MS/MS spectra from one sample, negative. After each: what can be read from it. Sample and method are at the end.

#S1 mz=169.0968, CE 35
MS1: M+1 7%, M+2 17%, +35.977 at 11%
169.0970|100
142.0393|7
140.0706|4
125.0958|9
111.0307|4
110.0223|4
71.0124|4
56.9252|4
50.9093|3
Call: Ion formula C8H13N2O2-; adduct and structure open. This scan alone may not settle the call. Retention 17.3 min.

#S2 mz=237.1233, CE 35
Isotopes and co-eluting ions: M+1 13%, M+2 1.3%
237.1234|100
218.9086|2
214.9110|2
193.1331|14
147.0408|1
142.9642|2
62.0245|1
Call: Ion formula C12H17N2O3-; adduct and structure open. This scan alone may not settle the call. Retention 17.6 min.

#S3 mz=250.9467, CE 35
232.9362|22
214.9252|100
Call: Reads as inorganic or metal-containing ion. Confidence 0.80. Retention 17.3 min.

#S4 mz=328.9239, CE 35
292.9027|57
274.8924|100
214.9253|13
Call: Reads as inorganic or metal-containing ion. Confidence 0.80. Retention 17.2 min.

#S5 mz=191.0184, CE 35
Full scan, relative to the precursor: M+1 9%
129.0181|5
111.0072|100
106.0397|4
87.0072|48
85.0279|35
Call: Ion formula probably C6H7O7-. This spectrum alone may not be enough to confirm it. Much of the strong signal is not assigned to this ion. Retention 17.7 min.

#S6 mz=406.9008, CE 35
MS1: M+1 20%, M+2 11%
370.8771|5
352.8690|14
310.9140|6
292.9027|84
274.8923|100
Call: Reads as inorganic or metal-containing ion. Confidence 0.80. Retention 17.3 min.

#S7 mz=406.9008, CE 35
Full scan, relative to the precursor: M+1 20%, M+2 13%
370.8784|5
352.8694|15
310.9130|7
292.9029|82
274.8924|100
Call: Reads as inorganic or metal-containing ion. Confidence 0.80. Retention 17.7 min.

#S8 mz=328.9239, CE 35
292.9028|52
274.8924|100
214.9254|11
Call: Reads as inorganic or metal-containing ion. Confidence 0.80. Retention 17.7 min.

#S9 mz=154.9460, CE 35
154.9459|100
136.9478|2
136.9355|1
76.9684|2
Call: Reads as inorganic or metal-containing ion. This scan alone may not settle the call. Confidence 0.78. The spectrum may be mixed. Retention 17.5 min.

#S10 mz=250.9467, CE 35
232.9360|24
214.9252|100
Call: Reads as inorganic or metal-containing ion. Confidence 0.80. Retention 17.7 min.

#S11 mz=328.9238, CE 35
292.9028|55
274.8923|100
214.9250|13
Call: Reads as inorganic or metal-containing ion. Confidence 0.80. Retention 18.1 min.

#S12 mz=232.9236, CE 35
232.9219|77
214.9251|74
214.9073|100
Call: Reads as inorganic or metal-containing ion. Confidence 0.80. The spectrum may be mixed. Retention 18.0 min.

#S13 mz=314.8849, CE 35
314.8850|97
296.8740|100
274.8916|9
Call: Reads as inorganic or metal-containing ion. Confidence 0.65. Retention 17.8 min.

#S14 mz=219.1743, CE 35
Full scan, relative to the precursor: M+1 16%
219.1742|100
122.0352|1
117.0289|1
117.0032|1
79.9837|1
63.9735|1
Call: Ion formula probably C15H23O-. Retention 18.0 min.

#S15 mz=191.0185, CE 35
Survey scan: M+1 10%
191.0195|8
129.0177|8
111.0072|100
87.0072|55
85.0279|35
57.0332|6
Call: Ion formula C6H7O7-; adduct and structure open. This scan alone may not settle the call. Much of the strong signal is not assigned to this ion. Retention 17.3 min.

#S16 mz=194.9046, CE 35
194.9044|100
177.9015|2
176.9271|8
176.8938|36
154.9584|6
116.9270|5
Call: Reads as inorganic or metal-containing ion. Confidence 0.80. Retention 17.9 min.

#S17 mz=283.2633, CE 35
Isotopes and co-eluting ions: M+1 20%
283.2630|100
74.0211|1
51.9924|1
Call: Ion formula C18H35O2-; adduct and structure open. This scan alone may not settle the call. Retention 17.4 min.

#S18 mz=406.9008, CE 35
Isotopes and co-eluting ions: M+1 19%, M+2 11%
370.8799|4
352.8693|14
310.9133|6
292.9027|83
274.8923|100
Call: Reads as inorganic or metal-containing ion. Confidence 0.80. Retention 18.1 min.

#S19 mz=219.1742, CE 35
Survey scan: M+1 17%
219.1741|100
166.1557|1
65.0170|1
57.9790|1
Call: Ion formula probably C15H23O-. Retention 17.6 min.

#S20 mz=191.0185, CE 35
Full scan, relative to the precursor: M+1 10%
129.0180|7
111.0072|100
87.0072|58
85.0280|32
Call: Ion formula C6H7O7-; adduct and structure open. This scan alone may not settle the call. Much of the strong signal is not assigned to this ion. Retention 18.1 min.

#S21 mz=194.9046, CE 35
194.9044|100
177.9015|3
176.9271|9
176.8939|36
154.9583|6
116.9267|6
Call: Reads as inorganic or metal-containing ion. Confidence 0.80. Retention 17.5 min.

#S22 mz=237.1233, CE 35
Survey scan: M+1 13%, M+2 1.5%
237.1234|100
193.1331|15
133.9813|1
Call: Ion formula probably C12H17N2O3-. This scan alone may not settle the call. Retention 17.9 min.

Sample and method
Organism or sample type: Mus musculus
Acquired on: Thermo Q Exactive Orbitrap
Material: placenta
Method: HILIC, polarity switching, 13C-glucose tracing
Genotype: Akita (diabetic dam)
Sample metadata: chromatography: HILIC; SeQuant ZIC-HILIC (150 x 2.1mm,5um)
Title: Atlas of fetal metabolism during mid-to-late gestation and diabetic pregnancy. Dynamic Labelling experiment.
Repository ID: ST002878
